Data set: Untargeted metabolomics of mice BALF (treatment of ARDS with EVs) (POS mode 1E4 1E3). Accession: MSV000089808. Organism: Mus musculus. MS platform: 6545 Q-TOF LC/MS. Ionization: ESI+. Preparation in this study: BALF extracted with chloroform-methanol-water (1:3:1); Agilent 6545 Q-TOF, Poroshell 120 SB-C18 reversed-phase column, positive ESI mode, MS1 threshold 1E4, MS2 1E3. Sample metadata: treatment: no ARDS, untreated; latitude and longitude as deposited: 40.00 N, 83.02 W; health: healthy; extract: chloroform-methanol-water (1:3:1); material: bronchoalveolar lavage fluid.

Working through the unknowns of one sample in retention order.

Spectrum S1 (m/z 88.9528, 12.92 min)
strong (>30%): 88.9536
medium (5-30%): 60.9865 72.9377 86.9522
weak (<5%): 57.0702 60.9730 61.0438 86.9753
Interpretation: Reads as inorganic or metal-containing ion. A better scan would help confirm this.

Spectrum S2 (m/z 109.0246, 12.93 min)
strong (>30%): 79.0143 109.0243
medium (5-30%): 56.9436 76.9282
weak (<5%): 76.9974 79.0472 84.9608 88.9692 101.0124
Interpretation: Mass differences fit CH2O to 79.0143, CH4O to 76.9974.

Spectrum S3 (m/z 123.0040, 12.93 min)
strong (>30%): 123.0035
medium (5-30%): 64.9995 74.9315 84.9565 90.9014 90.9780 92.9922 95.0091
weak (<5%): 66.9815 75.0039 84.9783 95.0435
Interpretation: Reads as inorganic or metal-containing ion.

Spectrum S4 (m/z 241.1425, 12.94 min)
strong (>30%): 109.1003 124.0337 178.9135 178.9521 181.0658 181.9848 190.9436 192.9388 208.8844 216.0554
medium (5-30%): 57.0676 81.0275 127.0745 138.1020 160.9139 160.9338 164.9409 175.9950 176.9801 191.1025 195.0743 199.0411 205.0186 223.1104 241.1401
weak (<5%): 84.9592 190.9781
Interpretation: Mass differences fit C5H8O4 to 109.1003.

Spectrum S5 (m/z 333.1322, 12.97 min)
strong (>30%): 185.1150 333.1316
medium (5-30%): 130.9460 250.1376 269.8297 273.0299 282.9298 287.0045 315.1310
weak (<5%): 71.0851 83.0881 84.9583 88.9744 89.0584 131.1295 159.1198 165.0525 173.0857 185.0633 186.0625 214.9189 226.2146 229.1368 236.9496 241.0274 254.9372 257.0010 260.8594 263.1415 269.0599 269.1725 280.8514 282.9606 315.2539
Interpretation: Ion formula probably C16H22NaO6+.

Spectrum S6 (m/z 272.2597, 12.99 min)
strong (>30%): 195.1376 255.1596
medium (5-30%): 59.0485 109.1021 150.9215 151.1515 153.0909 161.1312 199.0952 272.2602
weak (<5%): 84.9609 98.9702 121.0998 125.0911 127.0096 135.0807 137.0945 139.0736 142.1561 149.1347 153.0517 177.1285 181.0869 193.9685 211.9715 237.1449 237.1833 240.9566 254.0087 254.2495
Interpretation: Composition C16H34NO2+; not identified further. Some main peaks are unassigned, so the spectrum may be mixed.

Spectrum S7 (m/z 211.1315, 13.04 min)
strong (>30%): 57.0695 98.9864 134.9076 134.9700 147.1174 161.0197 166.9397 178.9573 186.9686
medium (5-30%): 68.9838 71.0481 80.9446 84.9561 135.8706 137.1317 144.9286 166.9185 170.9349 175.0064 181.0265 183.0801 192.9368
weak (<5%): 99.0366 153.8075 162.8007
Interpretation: Not annotated.

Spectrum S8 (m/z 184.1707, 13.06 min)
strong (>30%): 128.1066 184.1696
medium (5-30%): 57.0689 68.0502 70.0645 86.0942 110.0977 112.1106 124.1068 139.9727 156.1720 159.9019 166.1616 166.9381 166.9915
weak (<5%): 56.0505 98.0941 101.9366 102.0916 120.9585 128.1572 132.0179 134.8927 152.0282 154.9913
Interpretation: Mass differences fit C4H8 to 128.1066. Ion formula probably C11H22NO+. A better scan would help confirm this.

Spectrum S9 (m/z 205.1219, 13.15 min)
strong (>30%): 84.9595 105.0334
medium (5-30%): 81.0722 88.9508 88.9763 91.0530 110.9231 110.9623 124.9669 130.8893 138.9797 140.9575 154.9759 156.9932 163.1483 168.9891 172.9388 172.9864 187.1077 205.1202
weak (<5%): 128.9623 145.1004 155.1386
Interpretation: Ion formula probably C13H17O2+. Another ion of the same compound would help confirm this. Some main peaks are unassigned, so the spectrum may be mixed.

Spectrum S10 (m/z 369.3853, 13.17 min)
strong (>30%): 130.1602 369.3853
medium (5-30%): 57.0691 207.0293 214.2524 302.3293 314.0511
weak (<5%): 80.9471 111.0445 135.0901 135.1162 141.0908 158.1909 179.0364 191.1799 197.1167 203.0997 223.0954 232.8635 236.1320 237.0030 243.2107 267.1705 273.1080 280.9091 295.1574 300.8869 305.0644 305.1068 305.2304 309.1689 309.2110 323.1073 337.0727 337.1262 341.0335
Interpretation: Assigned ions: 214.2524 C14H32N+, 158.1909 C10H24N+, 57.0691 C4H9+. Ion formula probably C23H49N2O+.

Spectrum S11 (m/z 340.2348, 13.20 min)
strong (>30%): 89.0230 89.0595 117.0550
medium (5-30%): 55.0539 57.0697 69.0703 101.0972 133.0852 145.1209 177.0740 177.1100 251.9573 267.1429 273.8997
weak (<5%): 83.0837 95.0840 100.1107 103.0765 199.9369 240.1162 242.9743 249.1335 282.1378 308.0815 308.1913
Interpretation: Likely 2-[2-[2-(2-butoxyethoxy)ethoxy]ethoxy]ethyl ethyl carbonate, CCCCOCCOCCOCCOCCOC(=O)OCC (C15H30O7, [M+NH4]+). Likely class: Organic carbonic acids and derivatives.
Candidates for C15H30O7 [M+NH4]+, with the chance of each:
- 73% 2-[2-[2-(2-butoxyethoxy)ethoxy]ethoxy]ethyl ethyl carbonate, CCCCOCCOCCOCCOCCOC(=O)OCC
- 27% something else

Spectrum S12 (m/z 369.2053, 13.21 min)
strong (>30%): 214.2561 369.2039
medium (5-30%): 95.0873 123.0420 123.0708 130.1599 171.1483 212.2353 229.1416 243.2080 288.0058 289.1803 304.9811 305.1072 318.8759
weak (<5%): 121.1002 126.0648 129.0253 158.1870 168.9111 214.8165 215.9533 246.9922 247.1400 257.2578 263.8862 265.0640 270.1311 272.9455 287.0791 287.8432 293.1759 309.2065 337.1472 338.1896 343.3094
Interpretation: Ion formula probably C21H30NaO4+.

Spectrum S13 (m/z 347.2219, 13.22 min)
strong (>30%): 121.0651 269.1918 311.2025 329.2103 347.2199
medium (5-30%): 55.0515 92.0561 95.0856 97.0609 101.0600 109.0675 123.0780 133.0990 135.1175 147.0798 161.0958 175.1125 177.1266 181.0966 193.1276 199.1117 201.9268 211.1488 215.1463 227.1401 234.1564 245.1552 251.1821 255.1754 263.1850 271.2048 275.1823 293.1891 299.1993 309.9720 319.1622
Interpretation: Mass differences fit H2O to 329.2103, 3 H2O to 293.1891. [M+H]+ of C21H30O4; a weak lead is Corticosterone, CC12CCC(=O)C=C1CCC1C2C(O)CC2(C)C(C(=O)CO)CCC12 or something close to it.

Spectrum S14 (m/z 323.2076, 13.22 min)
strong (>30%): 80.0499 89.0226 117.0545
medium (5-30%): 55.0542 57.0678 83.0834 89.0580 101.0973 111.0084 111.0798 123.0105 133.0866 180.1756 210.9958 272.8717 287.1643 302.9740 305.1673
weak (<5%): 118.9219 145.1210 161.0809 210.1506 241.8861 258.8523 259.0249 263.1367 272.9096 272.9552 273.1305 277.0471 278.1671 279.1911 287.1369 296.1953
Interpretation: Composition C15H31O7+; not identified further. A better scan would help confirm this.

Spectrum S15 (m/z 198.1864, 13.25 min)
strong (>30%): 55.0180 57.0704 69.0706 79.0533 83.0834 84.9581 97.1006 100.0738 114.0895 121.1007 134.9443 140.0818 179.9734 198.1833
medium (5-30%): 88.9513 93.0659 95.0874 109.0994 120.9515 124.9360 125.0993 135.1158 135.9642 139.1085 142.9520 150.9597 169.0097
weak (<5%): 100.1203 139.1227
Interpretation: Unknown.

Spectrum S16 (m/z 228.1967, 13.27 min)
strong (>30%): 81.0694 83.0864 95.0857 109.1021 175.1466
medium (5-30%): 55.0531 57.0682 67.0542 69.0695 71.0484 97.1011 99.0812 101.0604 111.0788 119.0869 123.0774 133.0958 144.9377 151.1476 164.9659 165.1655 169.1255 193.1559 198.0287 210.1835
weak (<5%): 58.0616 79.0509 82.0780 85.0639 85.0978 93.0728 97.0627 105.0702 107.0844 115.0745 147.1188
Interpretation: Composition C13H26NO2+; not identified further. Likely class: Fatty Acyls. A better scan would help confirm this.
